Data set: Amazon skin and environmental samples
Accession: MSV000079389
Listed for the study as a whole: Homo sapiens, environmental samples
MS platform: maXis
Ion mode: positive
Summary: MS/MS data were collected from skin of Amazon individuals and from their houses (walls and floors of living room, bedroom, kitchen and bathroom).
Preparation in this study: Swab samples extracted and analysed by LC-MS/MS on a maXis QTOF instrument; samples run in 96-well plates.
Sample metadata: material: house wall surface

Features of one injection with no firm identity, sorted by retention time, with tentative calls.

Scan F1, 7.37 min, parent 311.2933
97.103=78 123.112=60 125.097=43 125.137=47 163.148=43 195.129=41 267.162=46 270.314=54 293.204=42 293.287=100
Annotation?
Tentative composition C20H39O2+. Much of the strong signal is not assigned to this ion.

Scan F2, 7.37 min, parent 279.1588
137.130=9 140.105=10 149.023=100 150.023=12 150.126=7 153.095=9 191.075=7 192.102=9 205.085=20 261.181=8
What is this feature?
[M+H]+ of C16H22O4; a weak lead is Dibutyl phthalate, CCCCOC(=O)c1ccccc1C(=O)OCCCC or something close to it. Likely class: Benzene and substituted derivatives. (p = 0.52).
Peak assignments: 205.085: C12H13O3+ (C4H10O lost) | 149.023: C8H5O3+ (C8H18O lost)
Chance of each structure for C16H22O4 [M+H]+: Dibutyl phthalate, CCCCOC(=O)c1ccccc1C(=O)OCCCC 0.23 | none of these 0.77

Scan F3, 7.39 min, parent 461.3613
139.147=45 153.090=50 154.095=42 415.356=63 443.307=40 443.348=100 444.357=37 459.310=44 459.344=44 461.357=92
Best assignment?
Mass differences fit H2O to 443.348, CH2O2 to 415.356. Tentative formulas, best first: C27H50NaO4+, score 0.09. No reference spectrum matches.

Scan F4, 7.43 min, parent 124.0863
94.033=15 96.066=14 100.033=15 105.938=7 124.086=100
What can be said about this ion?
Tentative composition C6H10N3+. This scan alone may not settle the call.

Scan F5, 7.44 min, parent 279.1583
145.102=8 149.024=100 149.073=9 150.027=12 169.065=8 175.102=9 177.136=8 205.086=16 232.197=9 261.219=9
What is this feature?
[M+H]+ of C16H22O4; a weak lead is Dibutyl phthalate, CCCCOC(=O)c1ccccc1C(=O)OCCCC or something close to it. Likely class: Benzene and substituted derivatives. (p = 0.52).
Peak assignments: 205.086: C12H13O3+ (C4H10O lost) | 149.024: C8H5O3+ (C8H18O lost) | 145.102: C11H13+ (C5H10O4 lost)
Chance of each structure for C16H22O4 [M+H]+: Dibutyl phthalate, CCCCOC(=O)c1ccccc1C(=O)OCCCC 0.24 | Butyl isobutyl phthalate, CCCCOC(=O)c1ccccc1C(=O)OCC(C)C 0.04 | none of these 0.72

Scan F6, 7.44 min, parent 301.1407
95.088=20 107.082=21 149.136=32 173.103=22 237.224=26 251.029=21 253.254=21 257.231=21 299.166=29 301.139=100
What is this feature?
Tentative composition C16H22NaO4+. Another ion of the same compound would help confirm this. Much of the strong signal is not assigned to this ion.

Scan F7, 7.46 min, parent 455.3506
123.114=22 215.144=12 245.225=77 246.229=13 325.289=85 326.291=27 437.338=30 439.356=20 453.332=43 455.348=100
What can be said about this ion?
Mass differences fit H2O to 437.338. Tentative formulas, best first: C28H48NaO3+, score 0.24. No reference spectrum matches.

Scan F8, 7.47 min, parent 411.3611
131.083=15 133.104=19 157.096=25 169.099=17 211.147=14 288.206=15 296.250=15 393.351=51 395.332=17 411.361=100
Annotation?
Tentative composition C29H47O+. This scan alone may not settle the call.

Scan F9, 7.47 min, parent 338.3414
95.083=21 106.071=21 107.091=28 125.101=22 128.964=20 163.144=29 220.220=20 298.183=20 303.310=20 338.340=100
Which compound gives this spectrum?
Tentative composition C22H44NO+. This scan alone may not settle the call. Much of the strong signal is not assigned to this ion.

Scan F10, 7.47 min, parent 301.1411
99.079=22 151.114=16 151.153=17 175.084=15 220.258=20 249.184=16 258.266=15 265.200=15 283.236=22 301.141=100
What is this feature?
The ion is C16H22NaO4+. Another ion of the same compound would help confirm this. Much of the strong signal is not assigned to this ion.

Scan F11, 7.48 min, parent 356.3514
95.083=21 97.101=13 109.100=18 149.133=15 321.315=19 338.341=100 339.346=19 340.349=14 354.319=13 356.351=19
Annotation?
The ion is C22H46NO2+.

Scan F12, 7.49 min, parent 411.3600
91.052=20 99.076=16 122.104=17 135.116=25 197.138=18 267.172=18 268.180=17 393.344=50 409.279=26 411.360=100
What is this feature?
Tentative composition C29H47O+. This scan alone may not settle the call. Much of the strong signal is not assigned to this ion.

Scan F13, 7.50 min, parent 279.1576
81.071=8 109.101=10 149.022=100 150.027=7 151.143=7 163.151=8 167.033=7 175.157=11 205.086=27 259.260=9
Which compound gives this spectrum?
The ion is C16H23O4+. This scan alone may not settle the call.

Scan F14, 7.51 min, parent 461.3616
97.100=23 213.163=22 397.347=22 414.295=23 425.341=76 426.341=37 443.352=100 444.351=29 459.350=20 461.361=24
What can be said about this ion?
Tentative composition C29H49O4+.

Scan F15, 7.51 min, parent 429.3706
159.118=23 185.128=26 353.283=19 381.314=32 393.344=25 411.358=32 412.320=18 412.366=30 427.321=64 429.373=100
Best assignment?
Mass differences fit H2O to 411.358. Formula: undetermined. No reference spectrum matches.

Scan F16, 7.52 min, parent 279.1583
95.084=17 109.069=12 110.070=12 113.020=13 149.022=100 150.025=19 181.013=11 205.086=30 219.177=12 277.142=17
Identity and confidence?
[M+H]+ of C16H22O4; a weak lead is Dibutyl phthalate, CCCCOC(=O)c1ccccc1C(=O)OCCCC or something close to it.

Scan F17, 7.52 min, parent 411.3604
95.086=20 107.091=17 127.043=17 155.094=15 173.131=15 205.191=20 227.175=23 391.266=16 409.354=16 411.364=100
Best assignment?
Tentative composition C29H47O+. This scan alone may not settle the call. Much of the strong signal is not assigned to this ion.

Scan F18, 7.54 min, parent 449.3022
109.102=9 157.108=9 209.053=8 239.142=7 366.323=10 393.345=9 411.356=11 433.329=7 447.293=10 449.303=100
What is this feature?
Tentative composition C28H42NaO3+. Another ion of the same compound would help confirm this.

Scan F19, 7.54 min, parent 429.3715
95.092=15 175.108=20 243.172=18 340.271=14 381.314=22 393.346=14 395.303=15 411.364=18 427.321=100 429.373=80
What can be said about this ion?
Tentative composition C29H49O2+. This scan alone may not settle the call.

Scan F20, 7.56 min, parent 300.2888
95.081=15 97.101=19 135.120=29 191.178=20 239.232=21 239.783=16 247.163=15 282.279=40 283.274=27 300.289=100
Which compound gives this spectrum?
Tentative composition C18H38NO2+. Much of the strong signal is not assigned to this ion.

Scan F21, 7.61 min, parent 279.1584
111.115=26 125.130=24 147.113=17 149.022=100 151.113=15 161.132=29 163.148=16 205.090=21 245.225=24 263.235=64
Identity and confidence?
[M+H]+ of C16H22O4; a weak lead is Dibutyl phthalate, CCCCOC(=O)c1ccccc1C(=O)OCCCC or something close to it. Much of the strong signal is not assigned to this ion.

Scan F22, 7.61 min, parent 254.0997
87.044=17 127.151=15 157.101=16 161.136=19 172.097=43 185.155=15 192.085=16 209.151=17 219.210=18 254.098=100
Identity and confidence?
Low-mass fragments fit 172.097 C8H14NO3+, 87.044 C4H7O2+. Formula: undetermined. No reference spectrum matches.

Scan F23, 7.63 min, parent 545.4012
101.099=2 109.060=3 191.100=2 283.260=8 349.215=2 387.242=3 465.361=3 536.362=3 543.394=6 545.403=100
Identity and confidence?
The ion is C28H58NaO8+. Another ion of the same compound would help confirm this.

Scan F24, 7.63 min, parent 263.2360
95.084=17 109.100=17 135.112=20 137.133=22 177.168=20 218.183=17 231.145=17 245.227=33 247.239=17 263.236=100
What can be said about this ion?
The ion is C18H31O+. This scan alone may not settle the call.

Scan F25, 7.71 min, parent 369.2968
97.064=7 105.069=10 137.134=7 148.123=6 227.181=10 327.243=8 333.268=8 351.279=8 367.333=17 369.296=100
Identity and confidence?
Tentative composition C20H42NaO4+. Another ion of the same compound would help confirm this.

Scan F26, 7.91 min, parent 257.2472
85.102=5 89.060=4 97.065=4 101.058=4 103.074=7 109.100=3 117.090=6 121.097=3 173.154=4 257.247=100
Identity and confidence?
The ion is C16H33O2+.

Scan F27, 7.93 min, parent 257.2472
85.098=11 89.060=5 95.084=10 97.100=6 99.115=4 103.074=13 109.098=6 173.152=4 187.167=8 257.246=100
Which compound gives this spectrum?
The ion is C16H33O2+. This scan alone may not settle the call.

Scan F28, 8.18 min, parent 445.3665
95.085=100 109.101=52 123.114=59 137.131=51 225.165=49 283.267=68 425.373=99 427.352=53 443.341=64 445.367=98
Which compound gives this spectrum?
Tentative composition C29H49O3+. This scan alone may not settle the call. Much of the strong signal is not assigned to this ion.

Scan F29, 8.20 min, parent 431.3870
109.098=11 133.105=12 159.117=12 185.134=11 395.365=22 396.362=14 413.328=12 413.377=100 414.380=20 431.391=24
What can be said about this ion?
The ion is C29H51O2+. This scan alone may not settle the call. (p = 0.95).
Peak assignments: 431.391: precursor | 413.377: C29H49O+ (H2O lost) | 395.365: C29H47+ (2 H2O lost) | 159.117: C12H15+

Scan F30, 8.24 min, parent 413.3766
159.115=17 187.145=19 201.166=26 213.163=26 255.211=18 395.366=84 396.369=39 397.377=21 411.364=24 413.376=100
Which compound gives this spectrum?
Tentative composition C29H49O+.

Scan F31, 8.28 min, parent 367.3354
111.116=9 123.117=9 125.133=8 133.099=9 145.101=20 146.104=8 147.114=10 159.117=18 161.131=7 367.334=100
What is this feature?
Tentative composition C27H43+.

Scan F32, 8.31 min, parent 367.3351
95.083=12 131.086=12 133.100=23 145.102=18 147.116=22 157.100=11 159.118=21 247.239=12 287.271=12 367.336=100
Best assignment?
The ion is C27H43+. This scan alone may not settle the call.

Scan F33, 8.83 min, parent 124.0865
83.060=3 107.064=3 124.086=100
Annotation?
The ion is C6H10N3+. This scan alone may not settle the call.

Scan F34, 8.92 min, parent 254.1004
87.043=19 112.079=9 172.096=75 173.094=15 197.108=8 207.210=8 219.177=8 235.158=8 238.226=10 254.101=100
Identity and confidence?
Tentative composition C10H17NNaO5+. This scan alone may not settle the call.
